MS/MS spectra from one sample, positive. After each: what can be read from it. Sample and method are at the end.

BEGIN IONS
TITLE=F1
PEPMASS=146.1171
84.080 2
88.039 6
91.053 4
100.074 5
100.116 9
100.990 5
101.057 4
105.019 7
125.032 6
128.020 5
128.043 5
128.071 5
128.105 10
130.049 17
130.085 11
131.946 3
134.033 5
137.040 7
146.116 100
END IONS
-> Ion formula probably C7H16NO2+. Retention time: 0.4 min.

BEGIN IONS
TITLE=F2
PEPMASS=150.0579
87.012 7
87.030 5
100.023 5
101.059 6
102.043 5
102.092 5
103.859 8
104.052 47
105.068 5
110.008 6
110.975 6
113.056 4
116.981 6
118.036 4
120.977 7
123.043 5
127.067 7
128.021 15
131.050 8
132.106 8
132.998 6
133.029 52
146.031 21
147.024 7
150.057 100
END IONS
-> C5H12NO2S+; most likely C5H11NO2S as [M+H]+. No structure assigned. Retention time: 0.4 min.

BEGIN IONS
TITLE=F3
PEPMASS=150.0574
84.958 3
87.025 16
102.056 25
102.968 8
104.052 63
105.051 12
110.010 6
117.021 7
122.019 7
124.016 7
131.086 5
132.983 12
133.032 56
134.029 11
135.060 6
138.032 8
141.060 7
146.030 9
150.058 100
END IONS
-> Ion formula probably C5H12NO2S+. This scan alone may not settle the call. Retention time: 0.4 min.

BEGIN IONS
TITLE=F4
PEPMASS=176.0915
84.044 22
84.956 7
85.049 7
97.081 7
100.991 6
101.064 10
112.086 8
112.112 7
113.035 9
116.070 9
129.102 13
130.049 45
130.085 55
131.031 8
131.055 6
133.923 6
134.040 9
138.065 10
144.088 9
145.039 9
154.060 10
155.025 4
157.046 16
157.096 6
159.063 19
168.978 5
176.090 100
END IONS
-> C7H14NO4+; most likely C7H13NO4 as [M+H]+. No structure assigned. Retention time: 0.4 min.

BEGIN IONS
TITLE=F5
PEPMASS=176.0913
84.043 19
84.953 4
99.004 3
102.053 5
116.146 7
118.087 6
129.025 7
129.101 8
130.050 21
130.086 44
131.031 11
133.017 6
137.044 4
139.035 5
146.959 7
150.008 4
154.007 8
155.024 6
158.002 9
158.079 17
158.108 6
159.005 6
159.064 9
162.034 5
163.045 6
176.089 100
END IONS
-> Losses from the precursor: NH3 to 159.064, CH2O2 to 130.086, C2H6O to 130.050. Low-mass fragments fit 130.086 C6H12NO2+, 130.050 C5H8NO3+. No formula scored well. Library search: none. Retention time: 0.5 min.

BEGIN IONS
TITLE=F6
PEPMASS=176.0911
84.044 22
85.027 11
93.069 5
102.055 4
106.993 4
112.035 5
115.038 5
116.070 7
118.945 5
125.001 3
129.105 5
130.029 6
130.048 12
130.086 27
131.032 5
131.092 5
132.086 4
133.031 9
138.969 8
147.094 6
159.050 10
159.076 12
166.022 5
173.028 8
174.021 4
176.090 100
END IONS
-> C7H14NO4+; most likely C7H13NO4 as [M+H]+. No structure assigned. Retention time: 0.5 min.

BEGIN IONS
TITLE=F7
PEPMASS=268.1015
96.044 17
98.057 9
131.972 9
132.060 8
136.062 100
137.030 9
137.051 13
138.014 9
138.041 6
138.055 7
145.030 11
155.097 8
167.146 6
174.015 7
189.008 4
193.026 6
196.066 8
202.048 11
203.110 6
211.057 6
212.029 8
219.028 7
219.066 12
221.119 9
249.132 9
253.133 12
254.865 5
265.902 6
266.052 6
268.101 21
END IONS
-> Low-mass fragments fit 138.055 C7H8NO2+, 96.044 C5H6NO+. No formula scored well. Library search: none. Retention time: 0.5 min.

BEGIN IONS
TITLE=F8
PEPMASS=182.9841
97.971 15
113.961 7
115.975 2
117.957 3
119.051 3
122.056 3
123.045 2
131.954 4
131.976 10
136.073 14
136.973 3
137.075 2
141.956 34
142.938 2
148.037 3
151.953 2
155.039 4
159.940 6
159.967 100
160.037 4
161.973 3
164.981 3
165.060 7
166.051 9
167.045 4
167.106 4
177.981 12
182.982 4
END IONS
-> Reads as inorganic or metal-containing ion. Confidence 0.80. Retention time: 0.6 min.

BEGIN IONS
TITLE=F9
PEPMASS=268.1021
84.044 4 C4H6NO+
102.061 5
109.104 4
118.067 3
120.081 9 C8H10N+
123.039 4 C2H7N2O4+
124.028 4
136.061 100 C5H6N5+
136.893 8
137.046 36 C5H5N4O+
165.056 5
175.151 8
180.023 6
183.064 5
189.070 4
222.999 5
223.045 5 C8H7N4O4+
223.996 5
231.048 3
243.048 4
244.023 3
245.059 7
246.009 4
248.131 4
248.870 2
262.072 3
268.102 39 precursor
END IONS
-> C10H14N5O4+; most likely C10H13N5O4 as [M+H]+. No structure assigned. This scan alone may not settle the call. Confidence 0.84. Retention time: 0.6 min.

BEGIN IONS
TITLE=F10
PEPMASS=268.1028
75.951 11
85.100 8
97.028 6 C5H5O2+
100.051 6
110.977 6
120.065 6 C4H10NO3+
120.080 10 C8H10N+
130.086 11 C6H12NO2+
136.039 13 C7H6NO2+
136.061 100 C5H6N5+
137.047 36 C7H7NO2+•
167.002 6
173.128 8
174.089 6
176.069 8
177.145 7
180.181 7
185.985 6
191.034 7
193.063 6
198.981 7
199.069 6
202.059 7
204.109 7
205.046 7
205.070 5
221.083 7
222.106 6
227.000 8
233.225 5
245.048 8
246.030 8
249.139 8
253.120 6
254.040 7
268.105 34 precursor
END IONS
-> Ion formula probably C10H14N5O4+. Confidence 0.86. Retention time: 0.6 min.
Candidates for C10H13N5O4 [M+H]+, with the chance of each: Adenosine, Nc1ncnc2c1ncn2C1OC(CO)C(O)C1O (26%); 2-(hydroxymethyl)-5-(2-imino-1H-purin-9-yl)oxolane-3,4-diol, N=c1nc2c(c[nH]1)ncn2C1OC(CO)C(O)C1O (5%); none of these (69%)

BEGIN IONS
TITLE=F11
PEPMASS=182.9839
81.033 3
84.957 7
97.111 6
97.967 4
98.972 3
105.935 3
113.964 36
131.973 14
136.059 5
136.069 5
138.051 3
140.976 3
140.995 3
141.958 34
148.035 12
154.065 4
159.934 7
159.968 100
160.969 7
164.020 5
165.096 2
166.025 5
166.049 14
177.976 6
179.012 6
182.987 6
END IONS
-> Reads as inorganic or metal-containing ion. Confidence 0.80. Retention time: 0.6 min.

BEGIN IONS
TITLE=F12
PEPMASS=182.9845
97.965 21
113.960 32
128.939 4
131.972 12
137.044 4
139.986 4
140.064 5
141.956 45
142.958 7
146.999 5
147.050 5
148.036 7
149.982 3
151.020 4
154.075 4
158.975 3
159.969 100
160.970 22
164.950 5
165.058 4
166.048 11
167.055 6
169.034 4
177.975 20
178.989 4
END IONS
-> Reads as inorganic or metal-containing ion. Confidence 0.80. Retention time: 0.6 min.

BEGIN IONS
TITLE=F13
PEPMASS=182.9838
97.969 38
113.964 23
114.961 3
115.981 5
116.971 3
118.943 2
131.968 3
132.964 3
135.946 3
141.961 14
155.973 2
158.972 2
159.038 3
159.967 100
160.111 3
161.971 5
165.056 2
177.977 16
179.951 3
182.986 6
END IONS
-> Reads as inorganic or metal-containing ion. Confidence 0.80. Retention time: 1.0 min.

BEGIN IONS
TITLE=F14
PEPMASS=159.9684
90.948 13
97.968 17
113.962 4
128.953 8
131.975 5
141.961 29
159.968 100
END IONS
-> Reads as inorganic or metal-containing ion. Confidence 0.80. Retention time: 1.1 min.

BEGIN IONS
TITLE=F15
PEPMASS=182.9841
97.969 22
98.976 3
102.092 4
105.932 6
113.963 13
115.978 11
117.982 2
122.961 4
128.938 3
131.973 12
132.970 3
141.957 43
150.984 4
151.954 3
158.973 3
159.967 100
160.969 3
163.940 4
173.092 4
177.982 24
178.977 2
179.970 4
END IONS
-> Reads as inorganic or metal-containing ion. Confidence 0.80. Retention time: 1.1 min.

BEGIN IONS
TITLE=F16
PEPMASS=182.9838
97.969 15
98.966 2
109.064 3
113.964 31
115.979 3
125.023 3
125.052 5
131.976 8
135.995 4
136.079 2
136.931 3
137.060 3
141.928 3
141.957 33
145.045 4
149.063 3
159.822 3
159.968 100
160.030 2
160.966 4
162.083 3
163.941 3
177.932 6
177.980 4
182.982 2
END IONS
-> Reads as inorganic or metal-containing ion. Confidence 0.80. Retention time: 1.1 min.

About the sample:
Organism or sample type: Mus musculus
MS platform: maXis
Preparation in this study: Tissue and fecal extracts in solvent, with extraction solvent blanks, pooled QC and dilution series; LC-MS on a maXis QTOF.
Sample: material: feces; treatment: control with PIC
Title: CalTech murine model autism study
